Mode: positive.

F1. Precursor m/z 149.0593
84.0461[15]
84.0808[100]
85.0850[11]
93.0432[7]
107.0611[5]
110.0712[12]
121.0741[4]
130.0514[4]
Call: Fragments with one fitting formula: 84.0808 C5H10N+. Often a marker: 84.0808 (lysine or pipecolate immonium); isomers are possible. Retention time: 13 s.

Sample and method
Source given for the study: food metagenome
MS platform: maXis
Study design: Untargeted LC-MS/MS foodomics survey of many different foods (plants, meats, fish, teas, nuts) extracted with ethanol. Each sample is a different food item, so the design is a catalogue of food types rather than an intervention.
Run details: material: boneless chicken thigh; method: C18 RP-UHPLC, positive mode, Bruker maXis Impact; food type: Chicken_thigh_raw; setting: food; extract: ethanol
Data set: GFOP - Food subset - Ion Identity Networking
